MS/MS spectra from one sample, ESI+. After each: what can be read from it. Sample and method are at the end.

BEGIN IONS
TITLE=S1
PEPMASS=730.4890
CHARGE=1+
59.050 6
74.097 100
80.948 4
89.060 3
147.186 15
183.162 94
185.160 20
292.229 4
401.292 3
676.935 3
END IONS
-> Candidate ion formulas, none certain: C42H68NO9+, score 0.52. If right, neutral C42H67NO9, [M+H]+. If C42H68NO9+: fragment formulas: 74.097 C4H12N+, 59.050 C3H7O+. tR 5.4 min.

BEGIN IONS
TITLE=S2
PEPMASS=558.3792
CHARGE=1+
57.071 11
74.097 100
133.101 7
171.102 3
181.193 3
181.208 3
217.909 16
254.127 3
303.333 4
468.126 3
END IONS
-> By mass alone: 133.101 C10H13+, 74.097 C4H12N+. Candidate ion formulas, none certain: C33H52NO6+, score 0.38. tR 5.6 min.

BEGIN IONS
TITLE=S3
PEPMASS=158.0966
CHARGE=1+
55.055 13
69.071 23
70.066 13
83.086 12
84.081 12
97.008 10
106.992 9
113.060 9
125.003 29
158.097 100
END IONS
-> Best ion formula, uncertain: C11H12N+. Possibly formed in the source. tR 4.7 min.

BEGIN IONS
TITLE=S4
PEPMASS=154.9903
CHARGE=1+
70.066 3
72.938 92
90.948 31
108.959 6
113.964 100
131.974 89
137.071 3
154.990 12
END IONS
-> Reads as inorganic or metal-containing ion. (p = 0.80). tR 4.8 min.

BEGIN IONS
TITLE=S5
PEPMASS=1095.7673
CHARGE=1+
84.045 20 C4H6NO+
86.097 100 C5H12N+
199.181 26 C11H23N2O+
201.124 23 C9H17N2O3+
227.176 30 C12H23N2O2+
328.187 19 C15H26N3O5+
352.248 20 C20H34NO4+
370.259 21 C20H36NO5+
441.271 22
671.434 20
END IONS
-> Best ion formula, uncertain: C56H103N8O13+. (p = 0.53). tR 5.6 min.

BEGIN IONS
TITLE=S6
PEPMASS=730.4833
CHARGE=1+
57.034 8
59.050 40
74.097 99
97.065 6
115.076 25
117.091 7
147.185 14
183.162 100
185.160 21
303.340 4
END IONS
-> By mass alone: 117.091 C6H13O2+, 115.076 C6H11O2+, 97.065 C6H9O+, 74.097 C4H12N+, 57.034 C3H5O+. tR 4.9 min.

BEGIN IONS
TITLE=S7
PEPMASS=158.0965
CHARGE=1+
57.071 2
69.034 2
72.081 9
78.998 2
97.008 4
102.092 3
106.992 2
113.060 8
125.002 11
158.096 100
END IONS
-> Unassigned. tR 4.9 min.

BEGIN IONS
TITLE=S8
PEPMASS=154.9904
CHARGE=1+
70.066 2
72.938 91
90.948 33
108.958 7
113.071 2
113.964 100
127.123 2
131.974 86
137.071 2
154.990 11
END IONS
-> Reads as inorganic or metal-containing ion. (p = 0.80). tR 4.5 min.

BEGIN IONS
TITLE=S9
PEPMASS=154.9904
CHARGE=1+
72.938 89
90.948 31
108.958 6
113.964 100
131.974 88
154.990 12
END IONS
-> Reads as inorganic or metal-containing ion. (p = 0.80). tR 5.1 min.

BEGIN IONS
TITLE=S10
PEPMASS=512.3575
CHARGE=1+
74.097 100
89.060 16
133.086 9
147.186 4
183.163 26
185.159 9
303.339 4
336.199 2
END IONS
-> By mass alone: 133.086 C6H13O3+, 89.060 C4H9O2+, 74.097 C4H12N+. Possible markers: 89.060 (polyethylene glycol unit). Candidate ion formulas, none certain: C28H50NO7+, score 0.28. tR 5.7 min.

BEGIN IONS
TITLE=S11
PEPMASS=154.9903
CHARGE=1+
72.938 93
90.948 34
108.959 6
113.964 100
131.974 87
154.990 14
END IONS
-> Reads as inorganic or metal-containing ion. (p = 0.80). tR 4.9 min.

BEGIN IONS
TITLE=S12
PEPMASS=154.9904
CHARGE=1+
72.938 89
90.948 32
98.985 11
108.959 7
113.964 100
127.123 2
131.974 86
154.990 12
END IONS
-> Reads as inorganic or metal-containing ion. (p = 0.80). tR 5.0 min.

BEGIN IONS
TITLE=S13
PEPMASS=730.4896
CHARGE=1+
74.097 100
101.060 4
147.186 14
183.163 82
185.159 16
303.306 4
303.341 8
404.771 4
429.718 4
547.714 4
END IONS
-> By mass alone: 74.097 C4H12N+. Candidate ion formulas, none certain: C42H68NO9+, score 0.40. tR 5.0 min.

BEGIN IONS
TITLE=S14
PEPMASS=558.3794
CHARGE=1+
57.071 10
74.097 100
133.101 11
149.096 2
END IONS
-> Candidate ion formulas, none certain: C33H52NO6+, score 0.86. If C33H52NO6+: main product ions: 133.101 C10H13+, 74.097 C4H12N+, 57.071 C4H9+. tR 5.2 min.

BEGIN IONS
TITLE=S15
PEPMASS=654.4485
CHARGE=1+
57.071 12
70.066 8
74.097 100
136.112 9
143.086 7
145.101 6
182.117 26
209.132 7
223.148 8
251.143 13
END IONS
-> By mass alone: 145.101 C11H13+, 143.086 C11H11+, 136.112 C9H14N+, 74.097 C4H12N+, 70.066 C4H8N+. tR 4.7 min.

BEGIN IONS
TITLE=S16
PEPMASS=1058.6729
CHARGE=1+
320.231 14 C16H31N3NaO2+
391.268 21
481.263 16
594.347 9
671.472 8
707.432 9
742.508 12
832.506 7
945.589 7 C47H82N6NaO12+ (loss of C6H11NO)
1058.672 100 C53H93N7NaO13+ (precursor)
END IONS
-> Ion C53H93N7NaO13+, likely [M+Na]+ of C53H93N7O13; structure open. Class: Peptidomimetics. (p = 0.99). tR 5.7 min.
Candidates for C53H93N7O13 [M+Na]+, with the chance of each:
- Surfactin C, CC(C)CCCCCCCCCC1CC(O)=NC(CCC(=O)O)C(O)=NC(CC(C)C)C(O)=NC(CC(C)C)C(O)=NC(C(C)C)C(O)=NC(CC(=O)O)C(O)=NC(CC(C)C)C(O)=NC(CC(C)C)C(=O)O1, p=30%
- CC(C)CCCCCCCCCCC1OC(=O)C(CC(C)C)NC(=O)C(CC(C)C)NC(=O)C(CC(=O)O)NC(=O)C(C(C)C)NC(=O)C(CC(C)C)NC(=O)C(CC(C)C)NC(=O)C(CCC(=O)O)NC1=O, p=10%
- CCCCCCCCCCCCC1CC(=O)NC(CCC(=O)O)C(=O)NC(CC(C)C)C(=O)NC(CC(C)C)C(=O)NC(C(C)C)C(=O)NC(CC(=O)O)C(=O)NC(CC(C)C)C(=O)NC(CC(C)C)C(=O)O1, p=10%
- CCC(C)CCCCCCCCC1CC(O)=NC(CCC(=O)O)C(O)=NC(CC(C)C)C(O)=NC(CC(C)C)C(O)=NC(C(C)C)C(O)=NC(CC(=O)O)C(O)=NC(CC(C)C)C(O)=NC(CC(C)C)C(=O)O1, p=6%
- CCC(C)CCCCCCCCC1CC(=O)NC(CCC(=O)O)C(=O)NC(CC(C)C)C(=O)NC(CC(C)C)C(=O)NC(C(C)C)C(=O)NC(CC(=O)O)C(=O)NC(CC(C)C)C(=O)NC(C(C)CC)C(=O)O1, p=6%
- something else, p=38%

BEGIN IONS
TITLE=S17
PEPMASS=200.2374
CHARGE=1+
57.071 100 C4H9+ (loss of C9H21N)
71.086 55 C5H11+ (loss of C8H19N)
74.097 24 C4H12N+ (loss of C9H18)
75.100 17
85.102 23 C6H13+ (loss of C7H17N)
100.076 12
128.951 15
144.138 20
146.962 12
200.237 67 C13H30N+ (precursor)
END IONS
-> Best ion formula, uncertain: C13H30N+. The call may need more than this one scan. (p = 0.82). tR 4.6 min.

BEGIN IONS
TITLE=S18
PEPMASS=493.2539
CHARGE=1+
57.071 15 C4H9+
59.050 10 C3H7O+
67.055 9 C5H7+
69.071 8 C5H9+
71.086 11 C5H11+
176.993 44 C3H7NaO5P+
195.003 100 C3H9NaO6P+
299.257 67
401.206 12
493.256 57 C21H43NaO9P+ (precursor)
END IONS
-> Probably LPG 15:0, C21H43O9P, as [M+Na]+. (p = 0.89). tR 4.8 min.

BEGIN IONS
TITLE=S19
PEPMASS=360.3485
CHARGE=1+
57.071 22 C4H9+
70.066 7 C4H8N+
71.086 16 C5H11+
85.102 8 C6H13+
88.076 51 C4H10NO+
102.092 7 C5H12NO+
114.072 25
150.113 15 C6H16NO3+
298.311 19 C19H40NO+ (loss of C2H6O2)
360.349 100 C21H46NO3+ (precursor)
END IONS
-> Best ion formula, uncertain: C21H46NO3+. (p = 0.82). tR 4.8 min.

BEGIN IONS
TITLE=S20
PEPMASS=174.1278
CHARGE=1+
92.901 5
118.065 8 C8H8N+ (loss of C4H8)
132.081 24 C9H10N+ (loss of C3H6)
133.927 5
145.088 5 C10H11N+•
149.941 4
150.942 5
151.937 15
159.104 7 C11H13N+•
174.128 100 C12H16N+ (precursor)
END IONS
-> Likely 2,2,4-Trimethyl-1,2-dihydroquinoline, CC1=CC(C)(C)Nc2ccccc21 (C12H15N, [M+H]+). Class: Quinolines and derivatives. (p = 0.81). tR 4.5 min.
Candidates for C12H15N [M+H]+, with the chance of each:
- 2,2,4-Trimethyl-1,2-dihydroquinoline, CC1=CC(C)(C)Nc2ccccc21, p=81%
- something else, p=19%

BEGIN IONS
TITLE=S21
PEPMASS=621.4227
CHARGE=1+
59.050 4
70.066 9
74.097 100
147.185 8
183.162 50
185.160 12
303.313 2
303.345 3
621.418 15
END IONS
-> By mass alone: 74.097 C4H12N+, 70.066 C4H8N+. Candidate ion formulas, none certain: C33H57N4O7+, score 0.10. tR 5.4 min.

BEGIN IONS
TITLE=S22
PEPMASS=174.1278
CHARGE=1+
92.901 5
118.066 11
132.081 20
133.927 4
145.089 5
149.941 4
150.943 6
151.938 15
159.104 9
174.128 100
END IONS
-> Likely 2,2,4-Trimethyl-1,2-dihydroquinoline, CC1=CC(C)(C)Nc2ccccc21 (C12H15N, [M+H]+). tR 4.8 min.

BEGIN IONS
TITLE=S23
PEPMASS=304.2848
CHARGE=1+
56.050 11 C3H6N+
57.071 9 C4H9+
58.066 9 C3H8N+
71.086 5 C5H11+
74.061 14 C3H8NO+
88.076 20 C4H10NO+
118.086 8 C5H12NO2+ (loss of C12H26O)
122.081 14 C4H12NO3+ (loss of C13H26)
256.263 61 C16H34NO+ (loss of CH4O2)
304.285 100 C17H38NO3+ (precursor)
END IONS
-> [M+H]+ of C17H37NO3; a weak lead is N,N-bis(2-hydroxyethyl)tridecan-1-amine oxide, CCCCCCCCCCCCC[N+]([O-])(CCO)CCO or something close to it. Class: Organonitrogen compounds. (p = 0.56). tR 4.6 min.
Candidates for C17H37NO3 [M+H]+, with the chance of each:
- N,N-bis(2-hydroxyethyl)tridecan-1-amine oxide, CCCCCCCCCCCCC[N+]([O-])(CCO)CCO, p=56%
- something else, p=44%

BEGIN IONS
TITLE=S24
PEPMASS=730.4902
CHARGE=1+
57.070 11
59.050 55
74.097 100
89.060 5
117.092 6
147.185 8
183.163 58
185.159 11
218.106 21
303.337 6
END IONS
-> By mass alone: 117.092 C6H13O2+, 74.097 C4H12N+, 57.070 C4H9+. tR 5.4 min.

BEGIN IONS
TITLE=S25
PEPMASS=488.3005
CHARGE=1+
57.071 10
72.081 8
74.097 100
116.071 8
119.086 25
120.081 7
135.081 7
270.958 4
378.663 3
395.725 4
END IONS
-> Candidate ion formulas, none certain: C28H42NO6+, score 0.75. If C28H42NO6+: assigned ions: 135.081 C9H11O+, 120.081 C8H10N+, 119.086 C9H11+, 116.071 C5H10NO2+, 74.097 C4H12N+, 72.081 C4H10N+, 57.071 C4H9+. tR 4.6 min.

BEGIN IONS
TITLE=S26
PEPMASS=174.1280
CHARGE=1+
92.900 6
118.065 8 C8H8N+ (loss of C4H8)
132.081 23 C9H10N+ (loss of C3H6)
133.928 6
145.088 5 C10H11N+•
149.941 4
150.942 5
151.938 16
159.104 6 C11H13N+•
174.128 100 C12H16N+ (precursor)
END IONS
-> Likely 2,2,4-Trimethyl-1,2-dihydroquinoline, CC1=CC(C)(C)Nc2ccccc21 (C12H15N, [M+H]+). Class: Quinolines and derivatives. (p = 0.82). tR 4.9 min.
Candidates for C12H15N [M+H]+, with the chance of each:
- 2,2,4-Trimethyl-1,2-dihydroquinoline, CC1=CC(C)(C)Nc2ccccc21, p=82%
- something else, p=18%

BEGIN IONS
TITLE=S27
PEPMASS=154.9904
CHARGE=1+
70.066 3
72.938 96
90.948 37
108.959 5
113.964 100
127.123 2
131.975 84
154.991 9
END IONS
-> Reads as inorganic or metal-containing ion. (p = 0.80). tR 4.6 min.

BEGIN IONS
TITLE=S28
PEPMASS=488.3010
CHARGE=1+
57.071 10 C4H9+
74.097 100 C4H12N+
119.086 15 C9H11+
135.081 3
225.185 2
END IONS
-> Best ion formula, uncertain: C28H42NO6+. A better scan would help confirm this. (p = 0.73). tR 4.8 min.

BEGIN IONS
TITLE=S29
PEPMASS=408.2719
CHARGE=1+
57.071 6 C4H9+
74.097 39 C4H12N+
128.032 32 C3H7NNaO3+
372.250 19
390.210 8
390.261 100 C21H37NNaO4+ (loss of H2O)
408.271 38 C21H39NNaO5+ (precursor)
END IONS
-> Best ion formula, uncertain: C21H39NNaO5+. (p = 0.70). tR 4.7 min.

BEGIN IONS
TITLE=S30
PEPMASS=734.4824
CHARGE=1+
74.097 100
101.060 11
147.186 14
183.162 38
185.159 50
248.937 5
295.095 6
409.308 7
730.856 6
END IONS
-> By mass alone: 101.060 C5H9O2+, 74.097 C4H12N+. tR 4.6 min.

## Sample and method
Sample origin: Bacillus subtilis
Treatment: untreated control
Project: ChemProp2-Xenobiotic Metabolism
